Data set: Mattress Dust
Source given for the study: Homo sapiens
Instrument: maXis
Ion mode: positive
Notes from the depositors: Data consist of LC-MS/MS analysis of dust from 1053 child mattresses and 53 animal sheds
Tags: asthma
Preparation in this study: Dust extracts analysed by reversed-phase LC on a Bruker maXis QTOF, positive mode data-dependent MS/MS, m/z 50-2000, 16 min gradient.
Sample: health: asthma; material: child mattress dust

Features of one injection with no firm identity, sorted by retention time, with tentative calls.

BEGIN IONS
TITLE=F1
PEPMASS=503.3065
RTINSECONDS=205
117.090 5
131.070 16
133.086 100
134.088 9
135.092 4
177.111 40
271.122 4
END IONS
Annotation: [M+H]+ of C22H46O12; best candidate, uncertain: undecaethylene glycol, OCCOCCOCCOCCOCCOCCOCCOCCOCCOCCOCCO. Confidence 0.62.
Annotated peaks: 117.090: C6H13O2+; 131.070: C6H11O3+; 133.086: C6H13O3+
Structure candidates for C22H46O12 [M+H]+, most likely first: undecaethylene glycol, OCCOCCOCCOCCOCCOCCOCCOCCOCCOCCOCCO: 0.62; something else: 0.38

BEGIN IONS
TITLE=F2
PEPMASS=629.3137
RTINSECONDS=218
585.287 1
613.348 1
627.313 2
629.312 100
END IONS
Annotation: The ion is C26H54KO14+. This ion alone may not settle the call.

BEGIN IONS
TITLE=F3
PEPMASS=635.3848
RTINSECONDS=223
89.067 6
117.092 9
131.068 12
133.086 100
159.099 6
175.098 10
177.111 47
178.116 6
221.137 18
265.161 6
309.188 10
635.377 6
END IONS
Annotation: [M+H]+ of C28H58O15; best candidate, uncertain: HO-PEG14-OH, OCCOCCOCCOCCOCCOCCOCCOCCOCCOCCOCCOCCOCCOCCO. Confidence 0.58.
Annotated peaks: 117.092: C6H13O2+; 133.086: C6H13O3+; 175.098: C8H15O4+; 221.137: C10H21O5+; 265.161: C19H21O+; 635.377: C28H59O15+ (precursor)
Structure candidates for C28H58O15 [M+H]+, most likely first: HO-PEG14-OH, OCCOCCOCCOCCOCCOCCOCCOCCOCCOCCOCCOCCOCCOCCO: 0.58; something else: 0.42

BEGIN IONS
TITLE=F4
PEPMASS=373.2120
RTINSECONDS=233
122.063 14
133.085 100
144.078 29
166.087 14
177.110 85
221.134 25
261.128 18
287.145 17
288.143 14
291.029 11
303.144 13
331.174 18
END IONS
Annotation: Tentative formulas, best first: C21H29N2O4+, score 0.29.

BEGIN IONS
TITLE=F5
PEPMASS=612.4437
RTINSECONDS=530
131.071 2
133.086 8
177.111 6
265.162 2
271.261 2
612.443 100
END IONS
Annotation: Tentative formulas, best first: C34H62NO8+, score 0.26.
